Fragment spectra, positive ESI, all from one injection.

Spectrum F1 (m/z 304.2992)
strong (>30%): 58.066 [C3H8N+] 91.053 [C7H7+] 212.237 [C14H30N+ loss of C7H8] 304.299 [C21H38N+ (precursor)]
medium (5-30%): 55.052 65.038 [C5H5+] 92.057 107.085 [C8H11+] 183.112 207.113 213.241
weak (<5%): 112.114 181.119 211.989 217.858 218.862 222.004 231.877 259.167 263.166 266.837
Annotation: The ion is C21H38N+. Likely class: Benzene and substituted derivatives. A better scan would help confirm this. Retention 1.4 min.

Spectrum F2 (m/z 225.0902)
strong (>30%): 105.033 [C7H5O+] 197.094
medium (5-30%): 71.087 77.039 [C6H5+] 86.094 91.052 91.086 96.080 106.036 133.028 [C8H5O2+ loss of C7H8] 165.068 [C13H9+ loss of C2H4O2] 182.901 198.096 210.069
weak (<5%): 56.051 85.063 95.050 172.088 197.212 209.163
Annotation: C15H13O2+; most likely C15H12O2 as [M+H]+. No structure assigned. A better scan would help confirm this. Retention 1.5 min.
Chance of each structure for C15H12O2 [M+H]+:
  Dibenzoylmethane, O=C(CC(=O)c1ccccc1)c1ccccc1 (23%)
  phenyl-(3-phenyloxiran-2-yl)methanone, O=C(c1ccccc1)C1OC1c1ccccc1 (6%)
  2-Hydroxychalcone, O=C(C=Cc1ccccc1O)c1ccccc1 (3%)
  something else (68%)

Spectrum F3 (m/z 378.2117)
strong (>30%): 53.038 [C4H5+] 55.055 [C4H7+] 57.034 [C3H5O+] 59.049 [C3H7O+] 60.044 89.058 95.050 97.066 102.067 113.058 121.101 [C9H13+] 172.064
medium (5-30%): 56.057 58.038 73.064 [C4H9O+] 77.022 [C2H5O3+] 86.067 98.068 99.043 [C5H7O2+] 101.058 111.080 [C7H11O+] 114.066 115.054 [C9H7+] 131.069 [C6H11O3+] 140.076 142.095 239.139 279.203
Annotation: Tentative composition C17H32NO8+. A better scan would help confirm this. Retention 1.6 min.

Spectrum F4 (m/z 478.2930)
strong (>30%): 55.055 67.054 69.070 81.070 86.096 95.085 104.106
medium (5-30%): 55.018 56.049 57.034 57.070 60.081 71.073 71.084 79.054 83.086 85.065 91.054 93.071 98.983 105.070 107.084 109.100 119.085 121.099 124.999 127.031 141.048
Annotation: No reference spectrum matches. Tentative formulas, best first: C23H45NO7P+, score 0.60. Top candidate: [M+H]+ of C23H44NO7P. If C23H45NO7P+: fragment formulas: 124.999 C2H6O4P+, 119.085 C9H11+, 109.100 C8H13+, 107.084 C8H11+, 105.070 C8H9+, 104.106 C5H14NO+, 95.085 C7H11+, 91.054 C7H7+, 86.096 C5H12N+, 85.065 C5H9O+, 83.086 C6H11+, 81.070 C6H9+, 79.054 C6H7+, 69.070 C5H9+, 67.054 C5H7+, 60.081 C3H10N+, 57.070 C4H9+, 57.034 C3H5O+, 56.049 C3H6N+, 55.055 C4H7+, 55.018 C3H3O+. Retention 1.7 min.

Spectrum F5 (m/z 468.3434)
strong (>30%): 104.106 [C5H14NO+] 468.342 [C23H51NO6P+ (precursor)]
medium (5-30%): 62.060 [C2H8NO+] 85.027 86.096 [C5H12N+] 88.048 89.060 95.085 [C7H11+] 98.983 [H4O4P+] 105.104 109.099 122.062 124.046 133.084 133.098 160.123 173.019 [C3H10O6P+] 177.111 179.140 184.071 197.075 231.135 257.241 310.320 326.248 327.276 331.228 369.147
Annotation: Tentatively the lipid LPC O-15:0 (C23H50NO6P, [M+H]+). A better scan would help confirm this. Retention 2.0 min.

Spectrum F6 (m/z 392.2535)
strong (>30%): 57.070 [C4H9+] 308.197 309.199 374.244 [C21H32N3O3+ loss of H2O]
medium (5-30%): 91.054 [C7H7+] 123.042 129.048 149.094 [C8H11N3+•] 186.197 207.113 [C11H15N2O2+] 224.137 246.034 290.180 304.198 333.168 374.892 375.241 376.263 392.253 [C21H34N3O4+ (precursor)]
weak (<5%): 62.983 80.055 99.118 152.069 153.065 [C7H9N2O2+] 294.820 300.171 310.208 313.842
Annotation: C21H34N3O4+; most likely C21H33N3O4 as [M+H]+. No structure assigned. Retention 2.0 min.
Chance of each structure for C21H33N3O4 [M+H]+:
  CC(C)(C)C(=O)Nc1cc(NC(=O)C(C)(C)C)c(O)c(NC(=O)C(C)(C)C)c1 (in silico) (19%)
  something else (81%)

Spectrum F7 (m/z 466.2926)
strong (>30%): 57.069 [C4H9+] 81.069 [C6H9+] 86.097 [C5H12N+] 89.060 [C4H9O2+] 93.069 [C7H9+] 97.101 [C7H13+] 98.984 [H4O4P+] 104.106 [C5H14NO+]
medium (5-30%): 55.055 56.060 58.064 60.081 [C3H10N+] 62.061 69.070 [C5H9+] 70.072 71.085 [C5H11+] 83.085 [C6H11+] 95.084 109.101 [C8H13+] 111.079 [C7H11O+] 121.099 123.115 124.998 135.114 141.047 184.073 [C5H15NO4P+] 294.278 [C19H36NO+] 361.052
Annotation: C22H45NO7P+; most likely C22H44NO7P as [M+H]+. No structure assigned. Retention 2.0 min.

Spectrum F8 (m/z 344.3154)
strong (>30%): 88.076 [C4H10NO+]
medium (5-30%): 70.065 [C4H8N+] 106.086 [C4H12NO2+] 283.263 [C18H35O2+ loss of C2H7NO] 284.265
weak (<5%): 71.086 89.077 107.090
Annotation: [M+H]+ of C20H41NO3; a weak lead is N,N-bis(2-hydroxyethyl)hexadecanamide, CCCCCCCCCCCCCCCC(=O)N(CCO)CCO or something close to it. Likely class: Fatty Acyls. Retention 2.3 min.
Chance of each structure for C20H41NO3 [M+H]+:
  N,N-bis(2-hydroxyethyl)hexadecanamide, CCCCCCCCCCCCCCCC(=O)N(CCO)CCO (65%)
  2-(2-hydroxyethylamino)ethyl hexadecanoate, CCCCCCCCCCCCCCCC(=O)OCCNCCO (in silico) (4%)
  something else (31%)

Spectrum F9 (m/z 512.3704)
strong (>30%): 86.096 [C5H12N+] 104.107 [C5H14NO+] 124.999 [C2H6O4P+]
medium (5-30%): 57.033 [C3H5O+] 57.069 [C4H9+] 58.073 60.080 [C3H10N+] 84.080 [C5H10N+] 86.066 87.100 90.062 98.984 [H4O4P+] 105.108 140.105 154.055 166.061 [C5H13NO3P+] 184.073 [C5H15NO4P+] 185.076 267.115
weak (<5%): 71.072 71.085 85.100 89.059 133.087 136.924 155.010 241.153 255.272
Annotation: C25H55NO7P+; most likely C25H54NO7P as [M+H]+. No structure assigned. Likely class: Glycerophospholipids. Retention 2.3 min.
Chance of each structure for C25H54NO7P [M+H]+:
  1-O-(2-methoxyhexadecyl)-glycerol-3-phosphocholine, CCCCCCCCCCCCCCC(COCC(O)COP(=O)([O-])OCC[N+](C)(C)C)OC (22%)
  CCCCCCCCCCCCCCCC(C)(O)OCC(O)COP(=O)([O-])OCC[N+](C)(C)C (4%)
  something else (74%)

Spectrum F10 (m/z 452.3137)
strong (>30%): 55.054 [C4H7+] 62.060 69.069 [C5H9+] 86.095 98.983 [H4O4P+]
medium (5-30%): 55.019 56.057 57.034 [C3H5O+] 57.070 [C4H9+] 70.071 71.084 81.061 83.087 84.081 87.101 95.085 [C7H11+] 97.075 97.102 [C7H13+] 140.107 141.046 144.091 157.055 181.102 186.105 194.952 222.115 318.726
weak (<5%): 125.016
Annotation: Tentative composition C22H47NO6P+. Retention 2.3 min.

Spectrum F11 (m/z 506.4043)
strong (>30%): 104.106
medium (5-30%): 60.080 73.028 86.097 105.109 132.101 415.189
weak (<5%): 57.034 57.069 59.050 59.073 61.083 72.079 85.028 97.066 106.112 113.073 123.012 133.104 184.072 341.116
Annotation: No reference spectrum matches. Tentative formulas, best first: C27H56NO7+, score 0.63. By mass alone: 104.106 C5H14NO+, 86.097 C5H12N+, 73.028 C3H5O2+, 60.080 C3H10N+. Possible markers: 104.106 (choline). Retention 2.4 min.

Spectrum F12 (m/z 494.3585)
strong (>30%): 104.106 [C5H14NO+] 184.072 [C5H15NO4P+]
medium (5-30%): 86.096 [C5H12N+] 478.328 [C24H49NO6P+ loss of CH4] 494.359 [C25H53NO6P+ (precursor)]
weak (<5%): 70.062 123.043 221.151 448.819 452.363 479.328
Annotation: Probably LPC O-17:1, C25H52NO6P, as [M+H]+. Retention 2.5 min.

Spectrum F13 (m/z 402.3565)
strong (>30%): 283.262 [C18H35O2+]
medium (5-30%): 284.265 402.356 [C23H48NO4+ (precursor)]
weak (<5%): 73.025 85.028 [C4H5O2+] 87.032 89.058 107.083 285.269 387.142
Annotation: [M]+ of C23H48NO4; a weak lead is 2-hexadecanoyloxyethyl-bis(2-hydroxyethyl)-methylazanium, CCCCCCCCCCCCCCCC(=O)OCC[N+](C)(CCO)CCO or something close to it. A better scan would help confirm this. Retention 2.6 min.
Chance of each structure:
  2-hexadecanoyloxyethyl-bis(2-hydroxyethyl)-methylazanium, CCCCCCCCCCCCCCCC(=O)OCC[N+](C)(CCO)CCO as [M]+ (64%)
  2-[2-[2-(methylamino)ethoxy]ethoxy]ethyl hexadecanoate, CCCCCCCCCCCCCCCC(=O)OCCOCCOCCNC as [M+H]+ (3%)
  something else (33%)

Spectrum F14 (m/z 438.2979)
strong (>30%): 62.060 [C2H8NO+] 266.283 [C18H36N+] 284.294 [C18H38NO+]
medium (5-30%): 57.069 [C4H9+] 58.065 [C3H8N+] 69.071 [C5H9+] 75.044 [C3H7O2+] 79.054 [C6H7+] 85.028 [C4H5O2+] 85.102 [C6H13+] 97.100 [C7H13+] 111.116 [C8H15+] 126.088 133.084 142.028 155.064 173.023 201.122 239.145 267.289 274.215 [C18H28NO+] 285.299 299.297 364.262 397.268 [C19H42O6P+ loss of C2H3N] 420.284 [C21H43NO5P+ loss of H2O] 438.303
weak (<5%): 403.345
Annotation: Probably LPE O-16:1, C21H44NO6P, as [M+H]+. Retention 2.7 min.

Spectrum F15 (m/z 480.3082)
strong (>30%): 104.106 [C5H14NO+]
medium (5-30%): 55.054 [C4H7+] 57.070 [C4H9+] 60.080 [C3H10N+] 69.069 [C5H9+] 75.043 [C3H7O2+] 86.097 [C5H12N+] 97.100 [C7H13+] 124.999 [C2H6O4P+] 184.073 [C5H15NO4P+]
weak (<5%): 70.072 71.083 79.055 81.069 83.086 95.087 109.102 135.116 149.133 161.130 166.063 [C5H13NO3P+] 178.966 181.039 198.973 309.303
Annotation: C23H47NO7P+; most likely C23H46NO7P as [M+H]+. No structure assigned. Likely class: Glycerophospholipids. Retention 2.7 min.

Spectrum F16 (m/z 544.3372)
strong (>30%): 146.981 [C2H5NaO4P+] 485.262 [C23H43NaO7P+ loss of C3H9N] 486.264 544.337 [C26H52NNaO7P+ (precursor)]
medium (5-30%): 83.086 [C6H11+] 86.096 [C5H12N+] 95.086 [C7H11+] 129.089 153.051 [C6H10NaO3+] 184.074 229.948 230.958 278.955 339.286 340.295 361.270 [C21H38NaO3+] 485.197 487.272 500.241 526.281
weak (<5%): 55.053 [C4H7+] 104.105 116.104 207.103 255.239 272.232 [C17H31NNa+] 281.186 441.233 [C21H39NaO6P+]
Annotation: Probably LPC 18:1, C26H52NO7P, as [M+Na]+. A better scan would help confirm this. Retention 2.8 min.

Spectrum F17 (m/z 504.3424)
strong (>30%): 104.106 [C5H14NO+] 445.268 [C21H43NaO6P+ loss of C3H9N] 446.271 504.342 [C24H52NNaO6P+ (precursor)]
medium (5-30%): 86.096 [C5H12N+] 463.231
weak (<5%): 71.072 87.100 93.068 105.111 116.106 124.996 146.980 158.117 168.077 246.102 401.237 407.332 419.215 419.255 439.797 447.273 460.266
Annotation: Tentatively the lipid LPC O-16:0 (C24H52NO6P, [M+Na]+). Retention 3.1 min.

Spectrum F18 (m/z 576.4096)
strong (>30%): 57.070 [C4H9+] 87.044 [C4H7O2+] 89.060 [C4H9O2+] 133.085 [C6H13O3+] 177.112 [C8H17O4+] 233.189 [C16H25O+] 277.214 [C18H29O2+] 321.236 447.258 [C22H39O9+] 559.384 [C30H55O9+ loss of NH3] 560.385 576.409 [C30H58NO9+ (precursor)]
medium (5-30%): 117.090 [C6H13O2+] 121.065 [C8H9O+] 131.067 155.096 165.089 175.095 [C8H15O4+] 190.122 [C12H16NO+] 196.003 209.117 [C12H17O3+] 221.135 260.209 265.162 278.217 341.297 353.222 448.260
Annotation: [M+NH4]+ of C30H54O9; best candidate, uncertain: Anapoe-X-114, CC(C)(C)CC(C)(C)c1ccc(OCCOCCOCCOCCOCCOCCOCCOCCO)cc1. Retention 3.1 min.
Chance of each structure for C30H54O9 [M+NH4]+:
  Anapoe-X-114, CC(C)(C)CC(C)(C)c1ccc(OCCOCCOCCOCCOCCOCCOCCOCCO)cc1 (50%)
  CCCCCCCCc1ccc(OCCOCCOCCOCCOCCOCCOCCOCCO)cc1 (11%)
  something else (39%)

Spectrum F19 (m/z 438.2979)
strong (>30%): 55.055 [C4H7+] 56.050 57.069 [C4H9+] 58.065 [C3H8N+] 60.055 71.087 84.081 [C5H10N+] 85.027 [C4H5O2+] 95.085 [C7H11+] 98.097 98.983 [H4O4P+] 168.034 266.284 [C18H36N+] 284.293 [C18H38NO+] 293.799
medium (5-30%): 56.058 57.034 [C3H5O+] 60.081 [C3H10N+] 69.056 69.068 71.068 85.104 87.044 [C4H7O2+] 121.100 122.023 [C6H4NO2+] 156.172 158.049 171.081
Annotation: Probably LPE O-16:1, C21H44NO6P, as [M+H]+. A better scan would help confirm this. Retention 3.2 min.

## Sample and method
Sample origin: Tunicata
Instrument: 6545 Q-TOF LC/MS
Preparation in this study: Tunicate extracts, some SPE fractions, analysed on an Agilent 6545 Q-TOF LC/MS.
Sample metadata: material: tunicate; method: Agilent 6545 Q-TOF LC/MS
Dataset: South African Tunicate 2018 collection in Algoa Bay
